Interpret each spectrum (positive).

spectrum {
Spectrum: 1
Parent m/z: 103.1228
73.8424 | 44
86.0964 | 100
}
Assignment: C5H15N2+; most likely C5H14N2 as [M+H]+. No structure assigned. Likely class: Organonitrogen compounds. A better scan would help confirm this. Estimated probability 0.90. Elutes at 0.3 min. CE 50.
Structure candidates for C5H14N2 [M+H]+, most likely first: Cadaverine, NCCCCCN, p=0.23; not listed, p=0.77
Annotated peaks: 86.0964: C5H12N+ (loss of NH3)

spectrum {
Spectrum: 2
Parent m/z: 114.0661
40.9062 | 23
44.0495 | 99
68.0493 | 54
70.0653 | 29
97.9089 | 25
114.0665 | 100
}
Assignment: C4H8N3O+; most likely C4H7N3O as [M+H]+. No structure assigned. The spectrum may be mixed. Elutes at 0.3 min. CE 50.

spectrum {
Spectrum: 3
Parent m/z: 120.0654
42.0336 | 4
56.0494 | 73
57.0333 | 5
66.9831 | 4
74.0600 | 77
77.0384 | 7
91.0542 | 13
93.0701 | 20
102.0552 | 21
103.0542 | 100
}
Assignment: Composition C4H10NO3+; not identified further. Likely class: Carboxylic acids and derivatives. Estimated probability 1.00. Elutes at 0.3 min. CE 50.
Annotated peaks: 42.0336: C2H4N+ (loss of C2H6O3); 56.0494: C3H6N+ (loss of CH2O2 + H2O); 57.0333: C3H5O+ (loss of CH5NO2); 74.0600: C3H8NO+ (loss of CH2O2); 102.0552: C4H8NO2+ (loss of H2O)

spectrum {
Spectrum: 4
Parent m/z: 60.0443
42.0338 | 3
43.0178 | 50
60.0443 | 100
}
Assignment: Composition C2H6NO+; not identified further. Likely class: Carboximidic acids and derivatives. Estimated probability 1.00. Elutes at 0.3 min. CE 50.
Annotated peaks: 42.0338: C2H4N+ (loss of H2O); 43.0178: C2H3O+ (loss of NH3); 60.0443: C2H6NO+ (precursor)

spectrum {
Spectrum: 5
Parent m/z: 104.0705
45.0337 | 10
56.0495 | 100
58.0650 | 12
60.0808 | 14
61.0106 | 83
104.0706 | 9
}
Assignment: C4H10NO2+; most likely C4H9NO2 as [M+H]+. No structure assigned. Estimated probability 0.84. Elutes at 0.3 min. CE 50.
Structure candidates for C4H9NO2 [M+H]+, most likely first: (3-aminooxetan-3-yl)methanol, NC1(CO)COC1, p=0.11; not listed, p=0.89
Annotated peaks: 45.0337: C2H5O+ (loss of C2H5NO); 56.0495: C3H6N+ (loss of CH4O2); 58.0650: C3H8N+ (loss of CH2O2); 60.0808: C3H10N+ (loss of CO2); 104.0706: C4H10NO2+ (precursor)

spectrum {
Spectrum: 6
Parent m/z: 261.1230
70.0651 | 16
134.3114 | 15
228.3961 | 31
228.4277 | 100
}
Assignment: Composition C14H17N2O3+; not identified further. A better scan would help confirm this. Much of the strong signal is not assigned to this ion. Elutes at 0.3 min. CE 50.

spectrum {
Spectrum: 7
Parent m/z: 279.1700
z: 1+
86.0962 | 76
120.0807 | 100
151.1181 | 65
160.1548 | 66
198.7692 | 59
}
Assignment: C15H23N2O3+; most likely C15H22N2O3 as [M+H]+. No structure assigned. Much of the strong signal is not assigned to this ion. Elutes at 0.3 min. CE 50.

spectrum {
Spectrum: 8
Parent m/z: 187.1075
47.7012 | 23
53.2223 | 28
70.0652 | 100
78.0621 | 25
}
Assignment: C8H15N2O3+; most likely C8H14N2O3 as [M+H]+. No structure assigned. Estimated probability 0.77. Elutes at 0.3 min. CE 50.
Structure candidates for C8H14N2O3 [M+H]+, most likely first: Alanyl-proline, CC(N)C(=O)N1CCCC1C(=O)O, p=0.05; Methyl prolylglycinate, COC(=O)CNC(=O)C1CCCN1, p=0.05; not listed, p=0.90
Annotated peaks: 70.0652: C4H8N+ (loss of C4H7NO3)

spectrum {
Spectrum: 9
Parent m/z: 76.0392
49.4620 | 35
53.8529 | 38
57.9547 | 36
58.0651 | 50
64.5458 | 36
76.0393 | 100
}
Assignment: Best ion formula, uncertain: C2H6NO2+. A better scan would help confirm this. Much of the strong signal is not assigned to this ion. Elutes at 0.3 min. CE 50.

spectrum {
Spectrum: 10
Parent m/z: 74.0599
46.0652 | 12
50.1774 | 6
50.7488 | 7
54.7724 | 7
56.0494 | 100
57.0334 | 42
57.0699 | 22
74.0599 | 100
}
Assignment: C3H8NO+; most likely C3H7NO as [M+H]+. No structure assigned. Estimated probability 0.91. Elutes at 0.3 min. CE 50.
Structure candidates for C3H7NO [M+H]+, most likely first: Aminoacetone, CC(=O)CN, p=0.32; not listed, p=0.68
Annotated peaks: 46.0652: C2H8N+ (loss of CO); 56.0494: C3H6N+ (loss of H2O); 57.0334: C3H5O+ (loss of NH3); 74.0599: C3H8NO+ (precursor)

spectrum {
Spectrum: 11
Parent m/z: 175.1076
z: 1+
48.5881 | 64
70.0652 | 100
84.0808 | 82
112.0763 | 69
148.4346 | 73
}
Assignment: Composition C7H15N2O3+; not identified further. Likely class: Carboxylic acids and derivatives. Estimated probability 0.99. Elutes at 0.3 min. CE 50.
Structure candidates for C7H14N2O3 [M+H]+, most likely first: N-epsilon-Formyl-L-lysine, NC(CCCCNC=O)C(=O)O, p=0.14; not listed, p=0.86
Annotated peaks: 70.0652: C4H8N+ (loss of C3H7NO3); 84.0808: C5H10N+ (loss of C2H5NO3); 112.0763: C6H10NO+ (loss of CH5NO2)

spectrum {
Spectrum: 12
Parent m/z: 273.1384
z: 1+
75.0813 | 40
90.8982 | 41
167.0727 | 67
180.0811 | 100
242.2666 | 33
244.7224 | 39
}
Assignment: C19H17N2+; most likely C19H16N2 as [M+H]+. No structure assigned. A better scan would help confirm this. Estimated probability 0.82. Elutes at 0.3 min. CE 50.
Structure candidates for C19H16N2 [M+H]+, most likely first: 9-(2-pyridin-2-ylethyl)carbazole, c1ccc(CCn2c3ccccc3c3ccccc32)nc1, p=0.27; 9-(2-pyridin-4-ylethyl)carbazole, c1ccc2c(c1)c1ccccc1n2CCc1ccncc1, p=0.16; 3-(carbazol-9-ylmethyl)aniline, Nc1cccc(Cn2c3ccccc3c3ccccc32)c1, p=0.05; not listed, p=0.52
Annotated peaks: 167.0727: C12H9N+•; 180.0811: C13H10N+ (loss of C6H7N)

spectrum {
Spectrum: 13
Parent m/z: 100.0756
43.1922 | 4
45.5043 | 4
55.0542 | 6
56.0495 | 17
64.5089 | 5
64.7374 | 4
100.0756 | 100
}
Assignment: Composition C5H10NO+; not identified further. Estimated probability 1.00. Elutes at 0.3 min. CE 50.
Annotated peaks: 55.0542: C4H7+ (loss of CH3NO); 56.0495: C3H6N+ (loss of C2H4O); 100.0756: C5H10NO+ (precursor)

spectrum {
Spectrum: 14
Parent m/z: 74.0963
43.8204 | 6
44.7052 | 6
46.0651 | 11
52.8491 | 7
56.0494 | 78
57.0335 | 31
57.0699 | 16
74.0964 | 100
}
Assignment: C4H12N+; most likely C4H11N as [M+H]+. No structure assigned. The spectrum may be mixed. Elutes at 0.3 min. CE 50.

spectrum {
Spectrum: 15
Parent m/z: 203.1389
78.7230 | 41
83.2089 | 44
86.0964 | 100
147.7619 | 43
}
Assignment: Composition C9H19N2O3+; not identified further. A better scan would help confirm this. Elutes at 0.3 min. CE 50.

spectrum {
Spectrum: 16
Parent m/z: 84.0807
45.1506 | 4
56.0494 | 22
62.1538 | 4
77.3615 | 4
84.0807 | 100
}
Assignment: C5H10N+; most likely C5H9N as [M+H]+. No structure assigned. A better scan would help confirm this. Estimated probability 0.78. Elutes at 0.3 min. CE 50.
Structure candidates for C5H9N [M+H]+, most likely first: Pentanenitrile, CCCCC#N, p=0.13; not listed, p=0.87
Annotated peaks: 56.0494: C3H6N+ (loss of C2H4); 84.0807: C5H10N+ (precursor)

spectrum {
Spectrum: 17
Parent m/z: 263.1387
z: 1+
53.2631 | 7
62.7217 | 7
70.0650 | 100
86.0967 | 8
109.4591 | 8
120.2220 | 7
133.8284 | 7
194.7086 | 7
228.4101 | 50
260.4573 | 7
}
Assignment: Best ion formula, uncertain: C14H19N2O3+. Estimated probability 0.86. Elutes at 0.3 min. CE 50.
Structure candidates for C14H18N2O3 [M+H]+, most likely first: Prolylyphenylalanine, O=C(O)C(Cc1ccccc1)NC(=O)C1CCCN1, p=0.25; not listed, p=0.75
Annotated peaks: 70.0650: C4H8N+ (loss of C10H11NO3); 86.0967: C5H12N+ (loss of C9H7NO3)

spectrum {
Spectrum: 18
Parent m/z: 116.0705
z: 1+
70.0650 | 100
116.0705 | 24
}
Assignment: [M+H]+ of C5H9NO2, probably Proline, O=C(O)C1CCCN1. Likely class: Carboxylic acids and derivatives. A better scan would help confirm this. Estimated probability 0.84. Elutes at 0.3 min. CE 50.
Structure candidates for C5H9NO2 [M+H]+, most likely first: Proline, O=C(O)C1CCCN1, p=0.84; not listed, p=0.16
Annotated peaks: 70.0650: C4H8N+ pyrrolinium (proline/pyrrolidine immonium); 116.0705: C5H10NO2+ (precursor)

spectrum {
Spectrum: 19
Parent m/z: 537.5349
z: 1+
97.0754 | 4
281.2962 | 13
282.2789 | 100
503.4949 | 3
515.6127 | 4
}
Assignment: C34H69N2O2+; most likely C34H68N2O2 as [M+H]+. No structure assigned. Likely class: Fatty Acyls. Estimated probability 0.82. Elutes at 0.3 min. CE 50.
Structure candidates for C34H68N2O2 [M+H]+, most likely first: N-[2-(hexadecanoylamino)ethyl]hexadecanamide, CCCCCCCCCCCCCCCC(=O)NCCNC(=O)CCCCCCCCCCCCCCC, p=0.47; 2-hexyl-N-[2-(2-hexyldecanoylamino)ethyl]decanamide, CCCCCCCCC(CCCCCC)C(=O)NCCNC(=O)C(CCCCCC)CCCCCCCC, p=0.08; not listed, p=0.45
Annotated peaks: 282.2789: C18H36NO+

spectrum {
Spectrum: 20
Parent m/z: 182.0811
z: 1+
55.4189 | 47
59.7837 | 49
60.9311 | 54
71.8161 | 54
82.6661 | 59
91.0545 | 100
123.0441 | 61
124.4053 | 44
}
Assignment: Composition C9H12NO3+; not identified further. Much of the strong signal is not assigned to this ion. Elutes at 0.3 min. CE 50.

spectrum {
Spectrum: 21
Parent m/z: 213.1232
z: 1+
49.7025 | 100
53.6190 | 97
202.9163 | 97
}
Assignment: Composition C10H17N2O3+; not identified further. This ion alone may not settle the call. Much of the strong signal is not assigned to this ion. Elutes at 0.3 min. CE 50.

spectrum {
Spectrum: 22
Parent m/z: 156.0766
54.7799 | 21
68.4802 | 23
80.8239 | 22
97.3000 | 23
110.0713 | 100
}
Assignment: [M+H]+ of C6H9N3O2, probably histidine, NC(Cc1c[nH]cn1)C(=O)O. A better scan would help confirm this. Estimated probability 0.88. Elutes at 0.3 min. CE 50.
Structure candidates for C6H9N3O2 [M+H]+, most likely first: histidine, NC(Cc1c[nH]cn1)C(=O)O, p=0.88; not listed, p=0.12
Annotated peaks: 110.0713: C5H8N3+ histidine immonium

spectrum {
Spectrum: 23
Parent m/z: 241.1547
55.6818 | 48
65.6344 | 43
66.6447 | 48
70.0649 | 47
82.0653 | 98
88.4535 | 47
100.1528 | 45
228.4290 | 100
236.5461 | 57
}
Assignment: Composition C12H21N2O3+; not identified further. A better scan would help confirm this. Much of the strong signal is not assigned to this ion. Elutes at 0.3 min. CE 50.

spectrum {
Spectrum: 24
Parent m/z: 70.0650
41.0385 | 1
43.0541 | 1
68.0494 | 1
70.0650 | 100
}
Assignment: Composition C4H8N+; not identified further. Estimated probability 0.99. Elutes at 0.3 min. CE 50.
Annotated peaks: 41.0385: C3H5+ (loss of CH3N); 43.0541: C3H7+ (loss of HCN); 70.0650: C4H8N+ (precursor)

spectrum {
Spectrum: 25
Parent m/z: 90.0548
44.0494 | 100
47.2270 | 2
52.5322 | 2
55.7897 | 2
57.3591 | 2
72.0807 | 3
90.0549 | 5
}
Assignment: Tentatively Alanine, CC(N)C(=O)O (C3H7NO2, [M+H]+). Likely class: Carboxylic acids and derivatives. Estimated probability 0.51. Elutes at 0.3 min. CE 50.
Structure candidates for C3H7NO2 [M+H]+, most likely first: Alanine, CC(N)C(=O)O, p=0.51; Sarcosine, CNCC(=O)O, p=0.13; not listed, p=0.36
Annotated peaks: 44.0494: C2H6N+ (loss of CH2O2); 90.0549: C3H8NO2+ (precursor)

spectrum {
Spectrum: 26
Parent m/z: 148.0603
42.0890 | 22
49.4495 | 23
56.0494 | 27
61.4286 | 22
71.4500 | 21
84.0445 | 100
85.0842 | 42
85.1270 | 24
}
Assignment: [M+H]+ of C5H9NO4; a weak lead is glutamic acid, NC(CCC(=O)O)C(=O)O or something close to it. Much of the strong signal is not assigned to this ion. The spectrum may be mixed. Elutes at 0.3 min. CE 50.

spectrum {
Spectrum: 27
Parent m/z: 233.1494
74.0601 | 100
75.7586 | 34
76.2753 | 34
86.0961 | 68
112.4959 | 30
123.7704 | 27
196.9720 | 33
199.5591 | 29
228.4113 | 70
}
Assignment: Composition C10H21N2O4+; not identified further. Much of the strong signal is not assigned to this ion. Elutes at 0.3 min. CE 50.

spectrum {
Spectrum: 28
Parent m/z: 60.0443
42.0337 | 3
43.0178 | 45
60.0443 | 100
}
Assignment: Composition C2H6NO+; not identified further. Likely class: Carboximidic acids and derivatives. Estimated probability 1.00. Elutes at 0.4 min. CE 50.
Annotated peaks: 42.0337: C2H4N+ (loss of H2O); 43.0178: C2H3O+ (loss of NH3); 60.0443: C2H6NO+ (precursor)

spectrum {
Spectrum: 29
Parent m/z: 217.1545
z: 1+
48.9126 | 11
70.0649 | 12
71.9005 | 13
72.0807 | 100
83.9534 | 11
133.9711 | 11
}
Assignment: [M+H]+ of C10H20N2O3; a weak lead is Valylvaline, CC(C)C(N)C(=O)NC(C(=O)O)C(C)C or something close to it. Likely class: Carboxylic acids and derivatives. Estimated probability 0.57. Elutes at 0.4 min. CE 50.
Structure candidates for C10H20N2O3 [M+H]+, most likely first: Valylvaline, CC(C)C(N)C(=O)NC(C(=O)O)C(C)C, p=0.57; not listed, p=0.43
Annotated peaks: 70.0649: C4H8N+ (loss of C6H13NO3); 72.0807: C4H10N+ (loss of C6H11NO3)

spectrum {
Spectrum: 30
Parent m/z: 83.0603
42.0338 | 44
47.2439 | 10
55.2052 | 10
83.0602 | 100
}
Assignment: Composition C4H7N2+; not identified further. A better scan would help confirm this. Estimated probability 0.98. Elutes at 0.4 min. CE 50.
Annotated peaks: 42.0338: C2H4N+ (loss of C2H3N); 83.0602: C4H7N2+ (precursor)

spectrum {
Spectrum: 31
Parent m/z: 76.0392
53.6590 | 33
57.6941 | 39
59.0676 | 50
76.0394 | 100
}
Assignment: Best ion formula, uncertain: C2H6NO2+. A better scan would help confirm this. Much of the strong signal is not assigned to this ion. Elutes at 0.4 min. CE 50.

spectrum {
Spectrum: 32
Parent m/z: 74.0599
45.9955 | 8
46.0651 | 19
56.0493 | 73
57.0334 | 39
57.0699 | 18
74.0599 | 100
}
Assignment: C3H8NO+; most likely C3H7NO as [M+H]+. No structure assigned. Estimated probability 0.87. Elutes at 0.4 min. CE 50.
Structure candidates for C3H7NO [M+H]+, most likely first: Aminoacetone, CC(=O)CN, p=0.39; Propanamide, CCC(N)=O, p=0.09; 2-aminoprop-2-en-1-ol, C=C(N)CO, p=0.03; not listed, p=0.49
Annotated peaks: 46.0651: C2H8N+ (loss of CO); 56.0493: C3H6N+ (loss of H2O); 57.0334: C3H5O+ (loss of NH3); 74.0599: C3H8NO+ (precursor)

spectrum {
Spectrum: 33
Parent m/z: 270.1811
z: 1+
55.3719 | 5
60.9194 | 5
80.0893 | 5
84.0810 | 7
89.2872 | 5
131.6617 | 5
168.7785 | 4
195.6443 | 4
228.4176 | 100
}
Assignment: Composition C13H24N3O3+; not identified further. A better scan would help confirm this. Much of the strong signal is not assigned to this ion. Elutes at 0.4 min. CE 50.

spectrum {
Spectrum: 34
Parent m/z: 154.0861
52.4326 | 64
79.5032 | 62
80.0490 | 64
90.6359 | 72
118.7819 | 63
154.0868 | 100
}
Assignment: Composition C8H12NO2+; not identified further. A better scan would help confirm this. Much of the strong signal is not assigned to this ion. Elutes at 0.4 min. CE 50.

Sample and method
Acquired on: Thermo Orbitrap Exploris 240
Run type: pooled QC
Sample: material: Bacterial cells
Title: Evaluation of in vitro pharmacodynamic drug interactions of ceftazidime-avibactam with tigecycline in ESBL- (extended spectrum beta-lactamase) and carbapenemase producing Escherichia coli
